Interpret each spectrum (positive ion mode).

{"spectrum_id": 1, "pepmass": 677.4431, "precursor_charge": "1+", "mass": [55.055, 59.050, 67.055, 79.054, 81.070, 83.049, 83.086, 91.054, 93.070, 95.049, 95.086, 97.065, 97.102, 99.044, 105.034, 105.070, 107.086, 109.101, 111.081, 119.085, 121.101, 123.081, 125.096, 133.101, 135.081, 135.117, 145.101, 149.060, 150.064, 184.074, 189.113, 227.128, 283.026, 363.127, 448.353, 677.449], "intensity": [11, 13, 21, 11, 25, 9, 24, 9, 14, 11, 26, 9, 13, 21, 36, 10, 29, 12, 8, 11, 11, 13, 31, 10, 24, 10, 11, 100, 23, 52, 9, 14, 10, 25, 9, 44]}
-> Low-mass fragments fit 145.101 C11H13+, 135.117 C10H15+, 135.081 C9H11O+, 133.101 C10H13+, 123.081 C8H11O+, 119.085 C9H11+, 111.081 C7H11O+, 109.101 C8H13+, 107.086 C8H11+, 105.070 C8H9+, 99.044 C5H7O2+, 97.102 C7H13+, 97.065 C6H9O+, 95.086 C7H11+, 95.049 C6H7O+, 93.070 C7H9+, 91.054 C7H7+, 83.086 C6H11+, 83.049 C5H7O+, 81.070 C6H9+, 79.054 C6H7+, 67.055 C5H7+, 59.050 C3H7O+, 55.055 C4H7+. Elutes at 5.8 min.

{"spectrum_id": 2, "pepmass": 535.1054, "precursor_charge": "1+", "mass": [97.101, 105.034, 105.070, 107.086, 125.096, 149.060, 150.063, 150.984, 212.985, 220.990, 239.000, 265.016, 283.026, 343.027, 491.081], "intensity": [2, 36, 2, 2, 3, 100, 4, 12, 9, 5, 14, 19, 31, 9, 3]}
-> Ranked ion formulas (unconfirmed): C28H23O9S+ 0.59. Top candidate: [M+H]+ of C28H22O9S. Assuming C28H23O9S+: peaks explained: 343.027 C17H11O6S+, 283.026 C12H11O6S+, 265.016 C12H9O5S+, 239.000 C10H7O5S+, 212.985 C8H5O5S+, 149.060 C9H9O2+, 105.034 C7H5O+. Elutes at 5.8 min.

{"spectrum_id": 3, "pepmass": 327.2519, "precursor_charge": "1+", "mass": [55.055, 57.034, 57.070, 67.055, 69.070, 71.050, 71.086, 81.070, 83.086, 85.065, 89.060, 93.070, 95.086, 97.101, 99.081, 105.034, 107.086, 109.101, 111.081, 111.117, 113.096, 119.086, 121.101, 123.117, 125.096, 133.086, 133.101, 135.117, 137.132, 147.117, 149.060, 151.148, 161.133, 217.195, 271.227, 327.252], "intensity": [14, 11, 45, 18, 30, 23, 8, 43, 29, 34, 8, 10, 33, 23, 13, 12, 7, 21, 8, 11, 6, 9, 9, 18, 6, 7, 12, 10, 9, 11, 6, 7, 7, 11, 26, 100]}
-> Tentatively the lipid MG 16:1;O (C19H36O5, [M+H-H2O]+). Confidence 0.53. Elutes at 5.9 min.
Annotated peaks: 327.252 precursor; 271.227 C16H31O3+ (C3H4O lost); 217.195 C16H25+; 161.133 C12H17+; 151.148 C11H19+; 149.060 C9H9O2+; 147.117 C11H15+; 137.132 C10H17+; 135.117 C10H15+; 133.101 C10H13+; 123.117 C9H15+; 119.086 C9H11+; 113.096 C7H13O+; 111.117 C8H15+; 111.081 C7H11O+; 109.101 C8H13+; 107.086 C8H11+; 105.034 C7H5O+; 99.081 C6H11O+; 97.101 C7H13+; 95.086 C7H11+; 93.070 C7H9+; 85.065 C5H9O+; 83.086 C6H11+; 81.070 C6H9+; 71.086 C5H11+; 71.050 C4H7O+; 69.070 C5H9+; 67.055 C5H7+; 57.070 C4H9+; 57.034 C3H5O+; 55.055 C4H7+

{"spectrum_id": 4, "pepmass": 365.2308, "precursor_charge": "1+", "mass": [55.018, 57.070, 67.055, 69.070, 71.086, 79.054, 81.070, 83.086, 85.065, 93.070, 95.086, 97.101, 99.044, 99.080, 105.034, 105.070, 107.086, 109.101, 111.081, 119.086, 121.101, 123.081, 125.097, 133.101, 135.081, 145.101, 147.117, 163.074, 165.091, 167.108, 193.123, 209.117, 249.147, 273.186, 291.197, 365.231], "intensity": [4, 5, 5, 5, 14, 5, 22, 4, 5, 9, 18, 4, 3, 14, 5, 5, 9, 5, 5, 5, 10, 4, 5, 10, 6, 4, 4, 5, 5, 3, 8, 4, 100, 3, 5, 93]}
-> Tentative composition C19H34NaO5+. Another ion of the same compound would help confirm this. Confidence 0.55. Elutes at 5.9 min.
Annotated peaks: 365.231 precursor; 249.147 C13H22NaO3+; 193.123 C12H17O2+; 165.091 C10H13O2+; 145.101 C11H13+; 135.081 C9H11O+; 133.101 C10H13+; 123.081 C8H11O+; 119.086 C9H11+; 111.081 C7H11O+; 109.101 C8H13+; 107.086 C8H11+; 105.070 C8H9+; 105.034 C7H5O+; 99.080 C6H11O+; 97.101 C7H13+; 95.086 C7H11+; 93.070 C7H9+; 85.065 C5H9O+; 83.086 C6H11+; 81.070 C6H9+; 79.054 C6H7+; 71.086 C5H11+; 69.070 C5H9+; 67.055 C5H7+; 57.070 C4H9+; 55.018 C3H3O+

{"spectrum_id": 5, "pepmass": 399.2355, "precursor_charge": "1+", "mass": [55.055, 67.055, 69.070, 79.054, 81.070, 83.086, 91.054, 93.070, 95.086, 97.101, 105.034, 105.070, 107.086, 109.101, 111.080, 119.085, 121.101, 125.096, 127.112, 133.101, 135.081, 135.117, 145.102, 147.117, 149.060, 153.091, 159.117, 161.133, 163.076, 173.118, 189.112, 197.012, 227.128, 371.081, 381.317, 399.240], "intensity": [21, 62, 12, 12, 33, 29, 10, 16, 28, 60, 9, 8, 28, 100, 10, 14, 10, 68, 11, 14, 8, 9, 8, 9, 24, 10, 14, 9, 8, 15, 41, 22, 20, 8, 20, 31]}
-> Tentative composition C21H35O7+. May be an in-source fragment. Confidence 0.73. Elutes at 5.9 min.
Annotated peaks: 399.240 precursor; 227.128 C12H19O4+; 189.112 C9H17O4+; 173.118 C9H17O3+; 163.076 C10H11O2+; 161.133 C12H17+; 159.117 C12H15+; 153.091 C9H13O2+; 149.060 C9H9O2+; 147.117 C11H15+; 145.102 C11H13+; 135.117 C10H15+; 135.081 C9H11O+; 133.101 C10H13+; 127.112 C8H15O+; 119.085 C9H11+; 111.080 C7H11O+; 109.101 C8H13+; 107.086 C8H11+; 105.070 C8H9+; 105.034 C7H5O+; 97.101 C7H13+; 95.086 C7H11+; 93.070 C7H9+; 91.054 C7H7+; 83.086 C6H11+; 81.070 C6H9+; 79.054 C6H7+; 69.070 C5H9+; 67.055 C5H7+; 55.055 C4H7+

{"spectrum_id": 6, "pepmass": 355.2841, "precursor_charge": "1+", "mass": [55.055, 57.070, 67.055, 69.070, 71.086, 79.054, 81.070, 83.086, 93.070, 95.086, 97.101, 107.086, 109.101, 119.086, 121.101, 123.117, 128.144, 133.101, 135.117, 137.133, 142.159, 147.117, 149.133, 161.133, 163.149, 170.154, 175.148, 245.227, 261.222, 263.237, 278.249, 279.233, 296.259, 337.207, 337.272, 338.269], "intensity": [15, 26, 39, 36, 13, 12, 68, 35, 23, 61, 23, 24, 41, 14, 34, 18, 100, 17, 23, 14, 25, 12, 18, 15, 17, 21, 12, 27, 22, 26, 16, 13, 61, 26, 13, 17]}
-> Composition C21H39O4+; not identified further. Confidence 0.99. Elutes at 6.0 min.
Annotated peaks: 279.233 C18H31O2+ (C3H8O2 lost); 263.237 C18H31O+ (C3H8O3 lost); 261.222 C18H29O+ (C3H10O3 lost); 245.227 C18H29+; 175.148 C13H19+; 163.149 C12H19+; 161.133 C12H17+; 149.133 C11H17+; 147.117 C11H15+; 137.133 C10H17+; 135.117 C10H15+; 133.101 C10H13+; 123.117 C9H15+; 119.086 C9H11+; 109.101 C8H13+; 107.086 C8H11+; 97.101 C7H13+; 95.086 C7H11+; 93.070 C7H9+; 83.086 C6H11+; 81.070 C6H9+; 79.054 C6H7+; 71.086 C5H11+; 69.070 C5H9+; 67.055 C5H7+; 57.070 C4H9+; 55.055 C4H7+

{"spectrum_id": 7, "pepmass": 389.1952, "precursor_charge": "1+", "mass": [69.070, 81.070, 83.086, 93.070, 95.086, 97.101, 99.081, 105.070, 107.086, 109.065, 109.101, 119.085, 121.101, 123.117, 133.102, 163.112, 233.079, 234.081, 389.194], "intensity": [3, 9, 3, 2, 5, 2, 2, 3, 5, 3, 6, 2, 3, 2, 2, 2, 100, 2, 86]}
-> Likely formula C20H30O6 ([M+Na]+, ion C20H30NaO6+). Confidence 0.87. Elutes at 6.0 min.
Annotated peaks: 389.194 precursor; 233.079 C11H14NaO4+; 109.101 C8H13+; 107.086 C8H11+; 95.086 C7H11+; 81.070 C6H9+

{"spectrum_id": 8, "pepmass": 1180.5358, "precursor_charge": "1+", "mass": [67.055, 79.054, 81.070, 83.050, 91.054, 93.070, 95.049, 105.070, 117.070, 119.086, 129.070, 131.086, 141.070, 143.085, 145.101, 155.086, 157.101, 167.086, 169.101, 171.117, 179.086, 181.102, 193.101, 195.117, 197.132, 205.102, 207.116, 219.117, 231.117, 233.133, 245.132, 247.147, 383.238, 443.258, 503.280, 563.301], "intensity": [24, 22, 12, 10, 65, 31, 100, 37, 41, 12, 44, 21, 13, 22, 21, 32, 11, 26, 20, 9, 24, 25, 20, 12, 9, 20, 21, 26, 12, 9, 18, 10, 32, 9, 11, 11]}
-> Low-mass fragments fit 171.117 C13H15+, 169.101 C13H13+, 157.101 C12H13+, 155.086 C12H11+, 145.101 C11H13+, 143.085 C11H11+, 141.070 C11H9+, 131.086 C10H11+, 129.070 C10H9+, 119.086 C9H11+, 117.070 C9H9+, 105.070 C8H9+, 95.049 C6H7O+, 93.070 C7H9+, 91.054 C7H7+, 83.050 C5H7O+, 81.070 C6H9+, 79.054 C6H7+, 67.055 C5H7+. Commonly read as 91.054 (benzyl or tropylium), though other structures fit. Elutes at 6.0 min.

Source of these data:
Mass spectrometer: Q Exactive
Study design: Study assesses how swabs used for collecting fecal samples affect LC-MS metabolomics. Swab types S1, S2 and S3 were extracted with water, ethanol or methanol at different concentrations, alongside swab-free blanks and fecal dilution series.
Run type: blank
Method: C18 RP-UHPLC Q Exactive positive
Dataset: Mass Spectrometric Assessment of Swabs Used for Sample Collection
